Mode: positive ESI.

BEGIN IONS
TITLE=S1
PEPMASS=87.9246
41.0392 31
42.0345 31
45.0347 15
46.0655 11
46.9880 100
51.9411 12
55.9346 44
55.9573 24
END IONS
Reads as inorganic or metal-containing ion.

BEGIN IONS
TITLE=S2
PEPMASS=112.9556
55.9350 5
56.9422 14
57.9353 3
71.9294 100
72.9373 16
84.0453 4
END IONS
Reads as inorganic or metal-containing ion.

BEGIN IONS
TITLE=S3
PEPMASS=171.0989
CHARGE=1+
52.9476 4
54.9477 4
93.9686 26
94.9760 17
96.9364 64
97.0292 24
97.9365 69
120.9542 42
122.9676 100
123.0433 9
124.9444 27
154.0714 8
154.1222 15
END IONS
Tentative composition C7H16NaO3+. Much of the strong signal is not assigned to this ion.

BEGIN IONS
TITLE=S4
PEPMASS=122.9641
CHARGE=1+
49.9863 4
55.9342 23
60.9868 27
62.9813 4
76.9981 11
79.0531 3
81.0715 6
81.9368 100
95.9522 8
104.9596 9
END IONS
Reads as inorganic or metal-containing ion.

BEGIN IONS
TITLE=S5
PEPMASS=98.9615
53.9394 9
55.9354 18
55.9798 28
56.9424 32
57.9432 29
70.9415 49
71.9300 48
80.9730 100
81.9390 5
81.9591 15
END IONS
Reads as inorganic or metal-containing ion. This scan alone may not settle the call.

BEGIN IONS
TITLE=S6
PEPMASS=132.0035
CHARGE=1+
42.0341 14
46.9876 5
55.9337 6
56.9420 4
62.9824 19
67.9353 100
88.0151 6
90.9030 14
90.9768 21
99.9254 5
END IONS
Reads as inorganic or metal-containing ion.

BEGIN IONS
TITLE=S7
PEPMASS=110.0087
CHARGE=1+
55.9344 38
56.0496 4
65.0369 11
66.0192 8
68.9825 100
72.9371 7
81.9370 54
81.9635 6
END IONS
Reads as inorganic or metal-containing ion.

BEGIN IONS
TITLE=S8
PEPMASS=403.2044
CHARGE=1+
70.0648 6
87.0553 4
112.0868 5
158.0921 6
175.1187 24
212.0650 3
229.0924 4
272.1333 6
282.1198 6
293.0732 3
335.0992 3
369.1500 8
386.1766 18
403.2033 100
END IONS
Tentatively Asn-Asn-Arg, NC(=O)CC(N)C(=O)NC(CC(N)=O)C(=O)NC(CCCN=C(N)N)C(=O)O or a related isomer (C14H26N8O6, [M+H]+).
Annotated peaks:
  403.2033: precursor
  386.1766: C14H24N7O6+ (loss of NH3)
  282.1198: C11H16N5O4+
  229.0924: C8H13N4O4+
  212.0650: C8H10N3O4+
  175.1187: C6H15N4O2+
  158.0921: C6H12N3O2+
  112.0868: C5H10N3+
  87.0553: C3H7N2O+
  70.0648: C4H8N+
Ranked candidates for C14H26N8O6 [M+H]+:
  Asn-Asn-Arg, NC(=O)CC(N)C(=O)NC(CC(N)=O)C(=O)NC(CCCN=C(N)N)C(=O)O (58%)
  none of these (42%)

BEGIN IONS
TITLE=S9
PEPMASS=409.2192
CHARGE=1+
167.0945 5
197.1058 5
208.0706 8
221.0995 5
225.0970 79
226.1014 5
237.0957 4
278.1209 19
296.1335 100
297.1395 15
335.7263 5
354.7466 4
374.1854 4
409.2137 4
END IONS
Tentative composition C18H29N6O5+.
Annotated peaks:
  409.2137: precursor
  296.1335: C12H18N5O4+
  225.0970: C9H13N4O3+
  208.0706: C9H10N3O3+
  197.1058: C13H13N2+

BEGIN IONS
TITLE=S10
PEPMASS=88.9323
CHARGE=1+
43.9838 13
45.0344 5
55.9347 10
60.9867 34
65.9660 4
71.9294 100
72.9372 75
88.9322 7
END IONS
Reads as inorganic or metal-containing ion.

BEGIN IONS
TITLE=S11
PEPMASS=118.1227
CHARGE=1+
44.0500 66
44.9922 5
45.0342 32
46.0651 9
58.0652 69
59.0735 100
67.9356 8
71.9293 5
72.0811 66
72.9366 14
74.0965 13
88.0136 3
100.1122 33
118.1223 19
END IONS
[M+H]+ of C6H15NO, probably N,N-Diethylethanolamine, CCN(CC)CCO.
Annotated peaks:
  118.1223: precursor
  100.1122: C6H14N+ (loss of H2O)
  74.0965: C4H12N+ (loss of C2H4O)
  72.0811: C4H10N+ (loss of C2H6O)
  58.0652: C3H8N+ (loss of C3H8O)
  46.0651: C2H8N+ (loss of C4H8O)
  45.0342: C2H5O+ (loss of C4H11N)
  44.0500: C2H6N+ (loss of C4H10O)
Ranked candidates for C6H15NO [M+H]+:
  N,N-Diethylethanolamine, CCN(CC)CCO (80%)
  none of these (20%)

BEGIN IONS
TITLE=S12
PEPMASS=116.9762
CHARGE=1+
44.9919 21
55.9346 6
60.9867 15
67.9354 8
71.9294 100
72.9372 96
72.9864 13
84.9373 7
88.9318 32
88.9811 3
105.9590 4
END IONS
Reads as inorganic or metal-containing ion.

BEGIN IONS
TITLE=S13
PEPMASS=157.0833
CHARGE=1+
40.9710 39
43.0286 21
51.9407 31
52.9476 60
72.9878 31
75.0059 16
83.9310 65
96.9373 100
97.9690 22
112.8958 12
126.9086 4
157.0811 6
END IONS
Reads as inorganic or metal-containing ion.

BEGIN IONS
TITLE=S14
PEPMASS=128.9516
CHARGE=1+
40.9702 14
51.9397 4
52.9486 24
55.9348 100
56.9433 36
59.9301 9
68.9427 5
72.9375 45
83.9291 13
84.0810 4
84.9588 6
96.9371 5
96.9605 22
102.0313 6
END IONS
Reads as inorganic or metal-containing ion.

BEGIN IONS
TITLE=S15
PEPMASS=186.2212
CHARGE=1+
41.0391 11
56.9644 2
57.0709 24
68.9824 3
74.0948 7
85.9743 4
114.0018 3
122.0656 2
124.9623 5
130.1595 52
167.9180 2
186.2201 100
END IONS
Tentative composition C12H28N+. This spectrum alone may not be enough to confirm it.
Annotated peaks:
  186.2201: precursor
  130.1595: C8H20N+ (loss of C4H8)
  41.0391: C3H5+

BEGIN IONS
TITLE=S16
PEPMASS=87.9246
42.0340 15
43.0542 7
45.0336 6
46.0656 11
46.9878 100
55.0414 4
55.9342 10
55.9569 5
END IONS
Reads as inorganic or metal-containing ion. This scan alone may not settle the call.

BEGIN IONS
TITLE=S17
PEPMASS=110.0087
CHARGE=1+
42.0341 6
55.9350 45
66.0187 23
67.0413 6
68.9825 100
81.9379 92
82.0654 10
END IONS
Reads as inorganic or metal-containing ion.

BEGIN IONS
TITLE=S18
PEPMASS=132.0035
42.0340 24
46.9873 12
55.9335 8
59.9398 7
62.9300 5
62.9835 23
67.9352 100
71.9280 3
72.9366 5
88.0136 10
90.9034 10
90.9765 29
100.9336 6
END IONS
Reads as inorganic or metal-containing ion.

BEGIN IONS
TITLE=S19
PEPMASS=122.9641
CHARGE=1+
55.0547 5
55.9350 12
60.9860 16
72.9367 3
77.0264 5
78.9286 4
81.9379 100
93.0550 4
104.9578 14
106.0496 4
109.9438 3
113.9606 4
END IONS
Reads as inorganic or metal-containing ion.

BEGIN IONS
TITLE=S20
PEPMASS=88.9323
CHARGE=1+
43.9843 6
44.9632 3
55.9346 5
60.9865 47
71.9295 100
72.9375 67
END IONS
Reads as inorganic or metal-containing ion.

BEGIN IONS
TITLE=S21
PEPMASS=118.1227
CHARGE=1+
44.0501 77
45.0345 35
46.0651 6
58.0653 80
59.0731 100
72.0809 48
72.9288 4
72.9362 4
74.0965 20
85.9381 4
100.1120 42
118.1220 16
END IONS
[M+H]+ of C6H15NO, probably N,N-Diethylethanolamine, CCN(CC)CCO.
Annotated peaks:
  118.1220: precursor
  100.1120: C6H14N+ (loss of H2O)
  74.0965: C4H12N+ (loss of C2H4O)
  72.0809: C4H10N+ (loss of C2H6O)
  58.0653: C3H8N+ (loss of C3H8O)
  46.0651: C2H8N+ (loss of C4H8O)
  44.0501: C2H6N+ (loss of C4H10O)
Ranked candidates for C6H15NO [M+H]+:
  N,N-Diethylethanolamine, CCN(CC)CCO (80%)
  none of these (20%)

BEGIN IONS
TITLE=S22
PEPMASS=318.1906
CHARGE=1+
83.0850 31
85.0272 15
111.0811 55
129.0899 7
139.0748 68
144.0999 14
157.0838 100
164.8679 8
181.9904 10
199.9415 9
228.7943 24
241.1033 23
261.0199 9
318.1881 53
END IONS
Ion formula C15H28NO6+; adduct and structure open. This scan alone may not settle the call.

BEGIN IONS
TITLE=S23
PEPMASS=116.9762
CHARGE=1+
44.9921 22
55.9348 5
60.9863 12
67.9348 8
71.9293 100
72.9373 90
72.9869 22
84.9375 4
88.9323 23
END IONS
Reads as inorganic or metal-containing ion.

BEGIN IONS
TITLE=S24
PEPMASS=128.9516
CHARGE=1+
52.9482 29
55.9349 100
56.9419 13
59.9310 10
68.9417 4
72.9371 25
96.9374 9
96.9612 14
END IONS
Reads as inorganic or metal-containing ion.

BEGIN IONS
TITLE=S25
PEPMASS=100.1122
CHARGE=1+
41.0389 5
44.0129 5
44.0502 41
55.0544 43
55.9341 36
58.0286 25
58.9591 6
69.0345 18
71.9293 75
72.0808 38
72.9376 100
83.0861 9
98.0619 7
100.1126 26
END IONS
Likely formula C6H13N ([M+H]+, ion C6H14N+). Much of the strong signal is not assigned to this ion.

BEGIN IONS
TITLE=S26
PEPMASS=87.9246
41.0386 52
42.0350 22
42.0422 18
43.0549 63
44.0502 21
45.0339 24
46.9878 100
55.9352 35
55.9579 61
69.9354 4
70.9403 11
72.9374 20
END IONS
Reads as inorganic or metal-containing ion.

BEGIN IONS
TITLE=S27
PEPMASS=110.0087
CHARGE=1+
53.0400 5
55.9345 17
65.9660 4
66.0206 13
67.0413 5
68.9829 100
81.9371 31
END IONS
Reads as inorganic or metal-containing ion.

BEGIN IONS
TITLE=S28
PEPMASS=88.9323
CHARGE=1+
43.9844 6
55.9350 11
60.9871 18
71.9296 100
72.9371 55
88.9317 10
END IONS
Reads as inorganic or metal-containing ion.

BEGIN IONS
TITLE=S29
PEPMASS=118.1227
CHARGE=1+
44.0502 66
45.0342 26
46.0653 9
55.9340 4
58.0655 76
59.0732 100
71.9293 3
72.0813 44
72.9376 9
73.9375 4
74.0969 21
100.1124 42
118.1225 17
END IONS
[M+H]+ of C6H15NO, probably N,N-Diethylethanolamine, CCN(CC)CCO.
Annotated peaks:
  118.1225: precursor
  100.1124: C6H14N+ (loss of H2O)
  74.0969: C4H12N+ (loss of C2H4O)
  72.0813: C4H10N+ (loss of C2H6O)
  58.0655: C3H8N+ (loss of C3H8O)
  46.0653: C2H8N+ (loss of C4H8O)
  45.0342: C2H5O+ (loss of C4H11N)
  44.0502: C2H6N+ (loss of C4H10O)
Ranked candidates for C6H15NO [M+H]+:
  N,N-Diethylethanolamine, CCN(CC)CCO (80%)
  none of these (20%)

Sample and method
Source: Homo sapiens
MS platform: 6545 Q-TOF LC/MS
Study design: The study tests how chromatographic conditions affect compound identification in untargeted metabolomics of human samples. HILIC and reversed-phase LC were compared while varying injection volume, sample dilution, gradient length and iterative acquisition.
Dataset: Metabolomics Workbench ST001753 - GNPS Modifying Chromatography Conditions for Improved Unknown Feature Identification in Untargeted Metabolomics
Tags: GNPS
Repository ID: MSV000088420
